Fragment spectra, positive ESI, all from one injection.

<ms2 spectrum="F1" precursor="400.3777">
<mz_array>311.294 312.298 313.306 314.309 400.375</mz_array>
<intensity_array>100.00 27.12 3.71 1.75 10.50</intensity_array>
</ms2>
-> [M]+ of C24H50NO3; a weak lead is 2-hydroxyethyl-dimethyl-(2-octadecanoyloxyethyl)azanium, CCCCCCCCCCCCCCCCCC(=O)OCC[N+](C)(C)CCO or something close to it. Retention 459 s.
Assigned peaks: 311.294 = C20H39O2+; 400.375 = C24H50NO3+ (precursor)
Ranked candidates for C24H50NO3 [M]+: 0.59 2-hydroxyethyl-dimethyl-(2-octadecanoyloxyethyl)azanium, CCCCCCCCCCCCCCCCCC(=O)OCC[N+](C)(C)CCO; 0.41 none of these

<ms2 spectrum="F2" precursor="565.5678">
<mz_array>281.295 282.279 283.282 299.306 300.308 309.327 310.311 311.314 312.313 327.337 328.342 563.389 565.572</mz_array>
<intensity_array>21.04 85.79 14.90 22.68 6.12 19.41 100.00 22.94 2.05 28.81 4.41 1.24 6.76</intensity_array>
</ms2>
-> Likely N-[2-(hexadecanoylamino)ethyl]octadecanamide, CCCCCCCCCCCCCCCCCC(=O)NCCNC(=O)CCCCCCCCCCCCCCC or a close isomer (C36H72N2O2, [M+H]+). Class: Fatty Acyls. Retention 598 s.
Assigned peaks: 281.295 = C18H37N2+; 282.279 = C18H36NO+; 299.306 = C18H39N2O+; 309.327 = C20H41N2+; 310.311 = C20H40NO+; 327.337 = C20H43N2O+; 565.572 = C36H73N2O2+ (precursor)
Ranked candidates for C36H72N2O2 [M+H]+: 0.73 N-[2-(hexadecanoylamino)ethyl]octadecanamide, CCCCCCCCCCCCCCCCCC(=O)NCCNC(=O)CCCCCCCCCCCCCCC; 0.27 none of these

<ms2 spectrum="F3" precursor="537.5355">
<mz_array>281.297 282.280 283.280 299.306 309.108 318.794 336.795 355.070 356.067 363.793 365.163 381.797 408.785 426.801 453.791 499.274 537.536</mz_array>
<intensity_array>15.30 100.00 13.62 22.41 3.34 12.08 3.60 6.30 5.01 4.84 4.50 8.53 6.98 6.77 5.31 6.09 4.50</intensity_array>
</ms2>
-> [M+H]+ of C34H68N2O2; a weak lead is N-[2-(hexadecanoylamino)ethyl]hexadecanamide, CCCCCCCCCCCCCCCC(=O)NCCNC(=O)CCCCCCCCCCCCCCC or something close to it. Retention 603 s.
Assigned peaks: 282.280 = C18H36NO+; 299.306 = C18H39N2O+; 537.536 = C34H69N2O2+ (precursor)
Ranked candidates for C34H68N2O2 [M+H]+: 0.64 N-[2-(hexadecanoylamino)ethyl]hexadecanamide, CCCCCCCCCCCCCCCC(=O)NCCNC(=O)CCCCCCCCCCCCCCC; 0.36 none of these

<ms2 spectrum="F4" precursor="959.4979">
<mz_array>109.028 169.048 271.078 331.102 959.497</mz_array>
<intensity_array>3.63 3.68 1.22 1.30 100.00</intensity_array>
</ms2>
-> Tentative composition C49H76NaO17+. This scan alone may not settle the call. Retention 406 s.
Assigned peaks: 109.028 = C6H5O2+; 271.078 = C10H16NaO7+; 331.102 = C14H19O9+; 959.497 = C49H76NaO17+ (precursor)

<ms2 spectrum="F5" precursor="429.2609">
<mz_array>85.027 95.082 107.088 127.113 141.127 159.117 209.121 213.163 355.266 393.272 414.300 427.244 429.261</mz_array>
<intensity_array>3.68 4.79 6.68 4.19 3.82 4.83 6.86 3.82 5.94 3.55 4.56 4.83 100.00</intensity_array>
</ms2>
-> Tentative composition C24H38NaO5+. This scan alone may not settle the call. Retention 309 s.

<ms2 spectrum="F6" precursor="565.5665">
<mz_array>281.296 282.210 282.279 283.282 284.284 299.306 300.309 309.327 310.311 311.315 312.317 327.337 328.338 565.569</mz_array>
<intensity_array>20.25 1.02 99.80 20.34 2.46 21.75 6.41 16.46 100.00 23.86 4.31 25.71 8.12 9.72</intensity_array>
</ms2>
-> Likely N-[2-(hexadecanoylamino)ethyl]octadecanamide, CCCCCCCCCCCCCCCCCC(=O)NCCNC(=O)CCCCCCCCCCCCCCC or a close isomer (C36H72N2O2, [M+H]+). Retention 600 s.
Assigned peaks: 282.279 = C18H36NO+; 299.306 = C18H39N2O+; 309.327 = C20H41N2+; 310.311 = C20H40NO+; 327.337 = C20H43N2O+; 565.569 = C36H73N2O2+ (precursor)
Ranked candidates for C36H72N2O2 [M+H]+: 0.73 N-[2-(hexadecanoylamino)ethyl]octadecanamide, CCCCCCCCCCCCCCCCCC(=O)NCCNC(=O)CCCCCCCCCCCCCCC; 0.27 none of these

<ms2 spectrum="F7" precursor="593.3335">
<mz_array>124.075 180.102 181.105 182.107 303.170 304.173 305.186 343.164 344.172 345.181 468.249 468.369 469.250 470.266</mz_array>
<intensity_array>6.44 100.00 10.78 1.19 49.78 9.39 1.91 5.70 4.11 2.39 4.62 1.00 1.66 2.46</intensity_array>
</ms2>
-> [M+H]+ of C33H44N4O6; best candidate, uncertain: Urobilinogen, CCC1=C(C)C(Cc2[nH]c(Cc3[nH]c(CC4NC(=O)C(C)=C4CC)c(C)c3CCC(=O)O)c(CCC(=O)O)c2C)NC1=O. Retention 332 s.
Assigned peaks: 124.075 = C7H10NO+; 180.102 = C10H14NO2+; 303.170 = C17H23N2O3+; 343.164 = C19H23N2O4+; 468.249 = C26H34N3O5+
Ranked candidates for C33H44N4O6 [M+H]+: 0.65 Urobilinogen, CCC1=C(C)C(Cc2[nH]c(Cc3[nH]c(CC4NC(=O)C(C)=C4CC)c(C)c3CCC(=O)O)c(CCC(=O)O)c2C)NC1=O; 0.06 CCC1=C(C)C(Cc2[nH]c(Cc3[nH]c(CC4NC(=O)C(CC)=C4C)c(C)c3CCC(=O)O)c(CCC(=O)O)c2C)NC1=O; 0.29 none of these

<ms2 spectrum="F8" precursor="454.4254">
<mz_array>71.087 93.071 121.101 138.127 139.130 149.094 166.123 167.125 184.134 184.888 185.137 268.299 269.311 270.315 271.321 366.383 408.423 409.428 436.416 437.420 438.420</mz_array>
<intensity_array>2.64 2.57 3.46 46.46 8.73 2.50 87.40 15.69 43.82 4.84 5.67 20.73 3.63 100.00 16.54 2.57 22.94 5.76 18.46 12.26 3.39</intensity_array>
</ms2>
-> [M+H]+ of C28H55NO3; a weak lead is 10-(octadecylamino)-10-oxodecanoic acid, CCCCCCCCCCCCCCCCCCNC(=O)CCCCCCCCC(=O)O or something close to it. Class: Fatty Acyls. Retention 554 s.
Assigned peaks: 138.127 = C9H16N+; 166.123 = C10H16NO+; 184.134 = C10H18NO2+; 268.299 = C18H38N+; 270.315 = C18H40N+; 436.416 = C28H54NO2+
Ranked candidates for C28H55NO3 [M+H]+: 0.69 10-(octadecylamino)-10-oxodecanoic acid, CCCCCCCCCCCCCCCCCCNC(=O)CCCCCCCCC(=O)O; 0.31 none of these

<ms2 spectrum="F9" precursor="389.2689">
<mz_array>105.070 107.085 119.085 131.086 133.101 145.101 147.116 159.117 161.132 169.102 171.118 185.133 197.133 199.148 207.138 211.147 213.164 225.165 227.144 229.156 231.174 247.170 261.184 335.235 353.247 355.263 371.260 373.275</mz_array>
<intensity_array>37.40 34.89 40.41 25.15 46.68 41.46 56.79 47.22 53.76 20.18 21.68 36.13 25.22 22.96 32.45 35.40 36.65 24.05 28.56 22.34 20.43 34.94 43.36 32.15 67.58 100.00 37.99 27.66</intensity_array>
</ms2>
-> Ion formula C24H37O4+; adduct and structure open. Retention 289 s.
Assigned peaks: 105.070 = C8H9+; 107.085 = C8H11+; 119.085 = C9H11+; 131.086 = C10H11+; 133.101 = C10H13+; 145.101 = C11H13+; 147.116 = C11H15+; 159.117 = C12H15+; 161.132 = C12H17+; 169.102 = C13H13+; 185.133 = C14H17+; 197.133 = C15H17+; 199.148 = C15H19+; 207.138 = C13H19O2+; 213.164 = C16H21+; 227.144 = C16H19O+; 231.174 = C16H23O+; 247.170 = C16H23O2+; 261.184 = C17H25O2+; 353.247 = C24H33O2+

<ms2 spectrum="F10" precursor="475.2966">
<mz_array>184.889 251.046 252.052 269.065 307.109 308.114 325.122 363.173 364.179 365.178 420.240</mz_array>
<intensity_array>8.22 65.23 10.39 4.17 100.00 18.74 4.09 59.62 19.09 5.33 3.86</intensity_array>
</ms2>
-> Ion C28H44O4P+, likely [M+H]+ of C28H43O4P; structure open. Retention 508 s.
Assigned peaks: 251.046 = C12H12O4P+; 307.109 = C16H20O4P+; 363.173 = C20H28O4P+
Ranked candidates for C28H43O4P [M+H]+: 0.30 bis(2,4-ditert-butylphenyl) hydrogen phosphate, CC(C)(C)c1ccc(OP(=O)(O)Oc2ccc(C(C)(C)C)cc2C(C)(C)C)c(C(C)(C)C)c1; 0.07 bis(2,6-ditert-butylphenyl) hydrogen phosphate, CC(C)(C)c1cccc(C(C)(C)C)c1OP(=O)(O)Oc1c(C(C)(C)C)cccc1C(C)(C)C; 0.04 CC(C)(C)CC(C)(C)c1ccc(OP(=O)(O)Oc2ccc(C(C)(C)CC(C)(C)C)cc2)cc1; 0.03 bis(3,5-ditert-butylphenyl) hydrogen phosphate, CC(C)(C)c1cc(OP(=O)(O)Oc2cc(C(C)(C)C)cc(C(C)(C)C)c2)cc(C(C)(C)C)c1; 0.56 none of these

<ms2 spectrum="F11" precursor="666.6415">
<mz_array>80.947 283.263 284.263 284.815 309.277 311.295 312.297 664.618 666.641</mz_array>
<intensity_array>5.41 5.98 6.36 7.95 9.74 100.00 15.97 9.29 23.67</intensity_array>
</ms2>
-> Tentative composition C42H84NO4+. Retention 571 s.
Assigned peaks: 283.263 = C18H35O2+; 309.277 = C20H37O2+; 311.295 = C20H39O2+; 666.641 = C42H84NO4+ (precursor)
Ranked candidates for C42H84NO4 [M]+: 0.30 dimethylbis[2-(octadecanoyloxy)ethyl]azanium, CCCCCCCCCCCCCCCCCC(=O)OCC[N+](C)(C)CCOC(=O)CCCCCCCCCCCCCCCCC; 0.70 none of these

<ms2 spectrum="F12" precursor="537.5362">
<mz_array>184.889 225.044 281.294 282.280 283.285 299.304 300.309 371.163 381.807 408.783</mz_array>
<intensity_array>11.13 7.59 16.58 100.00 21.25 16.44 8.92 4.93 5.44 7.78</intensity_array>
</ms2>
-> [M+H]+ of C34H68N2O2; a weak lead is N-[2-(hexadecanoylamino)ethyl]hexadecanamide, CCCCCCCCCCCCCCCC(=O)NCCNC(=O)CCCCCCCCCCCCCCC or something close to it. Class: Fatty Acyls. Retention 572 s.
Assigned peaks: 282.280 = C18H36NO+; 299.304 = C18H39N2O+
Ranked candidates for C34H68N2O2 [M+H]+: 0.67 N-[2-(hexadecanoylamino)ethyl]hexadecanamide, CCCCCCCCCCCCCCCC(=O)NCCNC(=O)CCCCCCCCCCCCCCC; 0.33 none of these

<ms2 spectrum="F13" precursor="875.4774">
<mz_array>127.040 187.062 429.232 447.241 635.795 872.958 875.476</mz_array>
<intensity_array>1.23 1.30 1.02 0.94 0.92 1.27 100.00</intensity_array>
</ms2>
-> Tentative composition C45H72NaO15+. This scan alone may not settle the call. Retention 357 s.

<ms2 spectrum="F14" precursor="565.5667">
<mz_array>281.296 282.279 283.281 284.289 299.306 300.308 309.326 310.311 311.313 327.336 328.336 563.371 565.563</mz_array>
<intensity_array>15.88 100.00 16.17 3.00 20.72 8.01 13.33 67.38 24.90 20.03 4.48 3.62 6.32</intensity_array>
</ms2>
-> Likely N-[2-(hexadecanoylamino)ethyl]octadecanamide, CCCCCCCCCCCCCCCCCC(=O)NCCNC(=O)CCCCCCCCCCCCCCC or a close isomer (C36H72N2O2, [M+H]+). Class: Fatty Acyls. Retention 597 s.
Assigned peaks: 282.279 = C18H36NO+; 299.306 = C18H39N2O+; 309.326 = C20H41N2+; 310.311 = C20H40NO+; 327.336 = C20H43N2O+; 565.563 = C36H73N2O2+ (precursor)
Ranked candidates for C36H72N2O2 [M+H]+: 0.73 N-[2-(hexadecanoylamino)ethyl]octadecanamide, CCCCCCCCCCCCCCCCCC(=O)NCCNC(=O)CCCCCCCCCCCCCCC; 0.27 none of these

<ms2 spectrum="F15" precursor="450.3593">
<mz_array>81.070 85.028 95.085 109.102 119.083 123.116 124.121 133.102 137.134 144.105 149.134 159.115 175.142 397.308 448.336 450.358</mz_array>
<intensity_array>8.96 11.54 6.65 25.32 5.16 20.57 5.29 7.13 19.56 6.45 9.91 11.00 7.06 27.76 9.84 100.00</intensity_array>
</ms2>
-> Ion formula C27H48NO4+; adduct and structure open. This scan alone may not settle the call. Retention 400 s.
Assigned peaks: 81.070 = C6H9+; 85.028 = C4H5O2+; 95.085 = C7H11+; 109.102 = C8H13+; 123.116 = C9H15+; 133.102 = C10H13+; 397.308 = C27H41O2+; 450.358 = C27H48NO4+ (precursor)

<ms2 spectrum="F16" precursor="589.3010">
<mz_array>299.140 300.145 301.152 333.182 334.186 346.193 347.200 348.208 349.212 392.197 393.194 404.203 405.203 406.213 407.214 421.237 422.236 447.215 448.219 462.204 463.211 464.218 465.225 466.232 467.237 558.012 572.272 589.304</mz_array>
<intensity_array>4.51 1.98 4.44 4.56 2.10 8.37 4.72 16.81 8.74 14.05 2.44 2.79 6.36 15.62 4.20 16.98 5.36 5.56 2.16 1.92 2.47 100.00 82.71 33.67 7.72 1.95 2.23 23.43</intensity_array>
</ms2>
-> Ion C33H41N4O6+, likely [M+H]+ of C33H40N4O6; structure open. Class: Tetrapyrroles and derivatives. Retention 285 s.
Assigned peaks: 299.140 = C17H19N2O3+; 347.200 = C24H27O2+; 348.208 = C24H28O2+•; 349.212 = C19H29N2O4+; 392.197 = C23H26N3O3+; 406.213 = C24H28N3O3+; 464.218 = C26H30N3O5+; 465.225 = C26H31N3O5+•; 466.232 = C26H32N3O5+; 589.304 = C33H41N4O6+ (precursor)
Ranked candidates for C33H40N4O6 [M+H]+: 0.13 CC=C1C(=CC2=NC(=Cc3[nH]c(CC4NC(=O)C(CC)=C4C)c(C)c3CCC(=O)O)C(CCC(=O)O)=C2C)NC(=O)C1C (in silico); 0.87 none of these

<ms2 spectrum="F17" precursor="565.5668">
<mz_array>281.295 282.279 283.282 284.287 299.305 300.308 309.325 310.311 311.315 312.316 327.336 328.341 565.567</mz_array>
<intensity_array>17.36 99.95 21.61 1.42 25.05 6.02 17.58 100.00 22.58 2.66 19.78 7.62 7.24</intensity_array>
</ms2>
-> Likely N-[2-(hexadecanoylamino)ethyl]octadecanamide, CCCCCCCCCCCCCCCCCC(=O)NCCNC(=O)CCCCCCCCCCCCCCC or a close isomer (C36H72N2O2, [M+H]+). Class: Fatty Acyls. Retention 601 s.
Assigned peaks: 281.295 = C18H37N2+; 282.279 = C18H36NO+; 299.305 = C18H39N2O+; 309.325 = C20H41N2+; 310.311 = C20H40NO+; 327.336 = C20H43N2O+; 565.567 = C36H73N2O2+ (precursor)
Ranked candidates for C36H72N2O2 [M+H]+: 0.73 N-[2-(hexadecanoylamino)ethyl]octadecanamide, CCCCCCCCCCCCCCCCCC(=O)NCCNC(=O)CCCCCCCCCCCCCCC; 0.27 none of these

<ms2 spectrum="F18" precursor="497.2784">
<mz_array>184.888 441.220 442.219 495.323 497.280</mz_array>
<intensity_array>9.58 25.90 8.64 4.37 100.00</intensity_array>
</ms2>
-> Ion formula C28H43NaO4P+; adduct and structure open. This ion alone may not settle the call. Retention 509 s.

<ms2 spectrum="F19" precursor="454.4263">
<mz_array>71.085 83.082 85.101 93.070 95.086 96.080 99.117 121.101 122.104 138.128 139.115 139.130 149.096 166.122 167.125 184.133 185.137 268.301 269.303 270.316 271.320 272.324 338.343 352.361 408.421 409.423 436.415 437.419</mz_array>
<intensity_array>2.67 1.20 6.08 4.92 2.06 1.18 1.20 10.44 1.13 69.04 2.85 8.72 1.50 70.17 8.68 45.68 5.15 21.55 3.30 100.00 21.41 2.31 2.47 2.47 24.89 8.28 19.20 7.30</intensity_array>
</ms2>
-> [M+H]+ of C28H55NO3; a weak lead is 10-(octadecylamino)-10-oxodecanoic acid, CCCCCCCCCCCCCCCCCCNC(=O)CCCCCCCCC(=O)O or something close to it. Class: Fatty Acyls. Retention 557 s.
Assigned peaks: 85.101 = C6H13+; 93.070 = C7H9+; 121.101 = C9H13+; 138.128 = C9H16N+; 166.122 = C10H16NO+; 184.133 = C10H18NO2+; 268.301 = C18H38N+; 270.316 = C18H40N+; 436.415 = C28H54NO2+
Ranked candidates for C28H55NO3 [M+H]+: 0.69 10-(octadecylamino)-10-oxodecanoic acid, CCCCCCCCCCCCCCCCCCNC(=O)CCCCCCCCC(=O)O; 0.31 none of these

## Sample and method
Sample origin: Acinonyx jubatus
Mass spectrometer: maXis
Study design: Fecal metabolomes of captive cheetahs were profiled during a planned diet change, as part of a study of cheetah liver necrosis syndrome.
This injection: extract: 50% methanol; material: feces; treatment: diet transition phase 2; method: C18 UHPLC, maXis Q-TOF, positive mode
Title: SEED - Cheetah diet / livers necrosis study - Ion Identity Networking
Tags: cheetah, liver, diet, food, fecal
Accession: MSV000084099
